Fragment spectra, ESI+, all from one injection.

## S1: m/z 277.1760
[84.0810,15.6%] "C5H10N+"
[86.0966,30.9%] "C5H12N+"
[128.1073,12.6%] "C7H14NO+"
[129.1025,13.1%] "C6H13N2O+"
[132.1022,11.1%] "C6H14NO2+"
[138.0553,15.0%] "C7H8NO2+"
[163.0616,10.7%]
[164.1073,21.5%] "C10H14NO+"
[223.1443,100.0%] "C12H19N2O2+"
[224.1479,13.2%]
[230.1389,22.4%] "C11H20NO4+"
[231.1427,9.7%]
[258.1338,15.5%]
[277.1762,10.7%] "C12H25N2O5+ precursor"
Interpretation: C12H25N2O5+; most likely C12H24N2O5 as [M+H]+. No structure assigned. A better scan would help confirm this. RT 0.3 min.
Structure candidates for C12H24N2O5 [M+H]+, most likely first: CC(=O)NCCCCCNCC(=O)C(O)C(O)CO (in silico) (10%) | none of these (90%)

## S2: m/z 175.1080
[70.0655,46.9%] "C4H8N+"
[72.0811,100.0%] "C4H10N+"
[84.0810,47.5%] "C5H10N+"
[86.0602,29.6%] "C4H8NO+"
[101.0599,28.3%] "C5H9O2+"
[112.0759,39.0%] "C6H10NO+"
[113.0711,29.8%] "C5H9N2O+"
[116.0708,29.7%] "C5H10NO2+"
[118.0865,72.6%] "C5H12NO2+"
[129.1025,86.4%] "C6H13N2O+"
[130.0866,28.4%] "C6H12NO2+"
[140.1073,59.4%]
[158.0813,26.0%] "C7H12NO3+"
[159.0766,51.8%] "C6H11N2O3+"
Interpretation: [M+H]+ of C7H14N2O3; probably Gly-Val, CC(C)C(NC(=O)CN)C(=O)O or a near isomer. Likely class: Carboxylic acids and derivatives. RT 0.4 min.
Structure candidates for C7H14N2O3 [M+H]+, most likely first: Gly-Val, CC(C)C(NC(=O)CN)C(=O)O (83%) | none of these (17%)

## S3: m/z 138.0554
[55.0184,0.7%] "C3H3O+"
[94.0652,3.8%] "C6H8N+"
[95.0492,0.6%] "C6H7O+"
[95.0605,1.3%]
[96.0445,7.4%] "C5H6NO+"
[110.0602,1.8%] "C6H8NO+"
[111.9685,0.9%]
[119.0355,0.7%]
[121.0399,6.8%]
[121.0649,0.7%]
[122.0239,0.8%] "C6H4NO2+"
[122.0603,0.6%]
[124.0396,3.4%] "C6H6NO2+"
[138.0553,100.0%] "C7H8NO2+ precursor"
Interpretation: Tentative composition C7H8NO2+. RT 0.4 min.

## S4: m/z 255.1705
[70.0655,19.3%] "C4H8N+"
[84.0810,26.9%] "C5H10N+"
[101.0598,18.5%] "C5H9O2+"
[112.0758,25.5%] "C6H10NO+"
[137.0713,16.5%] "C7H9N2O+"
[138.0553,19.1%] "C7H8NO2+"
[155.0817,60.2%] "C7H11N2O2+"
[184.0609,20.7%]
[185.0925,17.6%] "C8H13N2O3+"
[192.0660,17.0%]
[209.1652,47.7%] "C12H21N2O+"
[237.1233,15.2%]
[238.1189,28.5%]
[255.1704,100.0%] "C13H23N2O3+ precursor"
Interpretation: C13H23N2O3+; most likely C13H22N2O3 as [M+H]+. No structure assigned. RT 0.5 min.

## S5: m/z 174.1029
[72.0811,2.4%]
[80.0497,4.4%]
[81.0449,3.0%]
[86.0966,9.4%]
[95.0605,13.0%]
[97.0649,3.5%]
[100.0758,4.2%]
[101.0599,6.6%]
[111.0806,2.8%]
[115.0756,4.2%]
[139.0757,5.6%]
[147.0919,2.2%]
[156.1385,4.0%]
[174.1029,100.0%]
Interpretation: Tentative composition C10H12N3+. This spectrum alone may not be enough to confirm it. RT 0.5 min.

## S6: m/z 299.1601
[70.0655,9.3%] "C4H8N+"
[81.0449,6.7%] "C4H5N2+"
[84.0809,9.8%] "C5H10N+"
[101.0598,13.1%] "C5H9O2+"
[120.0810,10.9%] "C8H10N+"
[181.0974,19.0%] "C9H13N2O2+"
[199.1082,9.1%] "C9H15N2O3+"
[234.1127,17.4%] "C13H16NO3+"
[235.1165,7.2%]
[262.1076,10.8%]
[263.1118,6.4%]
[280.1181,17.8%]
[281.1226,8.3%]
[299.1602,100.0%] "C14H23N2O5+ precursor"
Interpretation: Tentative composition C14H23N2O5+. Another ion of the same compound would help confirm this. RT 0.5 min.

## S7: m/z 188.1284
[86.0602,14.6%] "C4H8NO+"
[99.0441,18.7%] "C5H7O2+"
[100.0757,18.7%] "C5H10NO+"
[107.0856,15.0%] "C8H11+"
[109.1013,100.0%] "C8H13+"
[129.1025,59.1%]
[142.0865,31.7%] "C7H12NO2+"
[142.1229,14.6%] "C8H16NO+"
[152.1072,36.0%] "C9H14NO+"
[170.0813,24.3%]
[170.1177,50.2%] "C9H16NO2+"
[171.1130,70.7%]
[172.0970,15.1%] "C8H14NO3+"
[188.1284,45.5%] "C9H18NO3+ precursor"
Interpretation: C9H18NO3+; most likely C9H17NO3 as [M+H]+. No structure assigned. RT 0.5 min.

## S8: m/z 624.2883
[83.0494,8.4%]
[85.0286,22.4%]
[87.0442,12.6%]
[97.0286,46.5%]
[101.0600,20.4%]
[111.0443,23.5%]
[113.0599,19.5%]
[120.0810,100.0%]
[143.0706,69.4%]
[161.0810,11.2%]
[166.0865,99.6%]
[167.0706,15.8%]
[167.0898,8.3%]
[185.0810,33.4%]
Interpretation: By mass alone: 143.0706 C7H11O3+, 120.0810 C8H10N+, 113.0599 C6H9O2+, 111.0443 C6H7O2+, 101.0600 C5H9O2+, 97.0286 C5H5O2+, 87.0442 C4H7O2+, 85.0286 C4H5O2+, 83.0494 C5H7O+. Possible markers: 120.0810 (phenylalanine immonium). Tentative formulas, best first: C27H46NO15+, score 0.41. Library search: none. RT 0.6 min.

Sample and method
Species: Homo sapiens
MS platform: Q Exactive
Study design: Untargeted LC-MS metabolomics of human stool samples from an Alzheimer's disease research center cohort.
This injection: material: stool
Study: U19 Stanford ADRC Samples
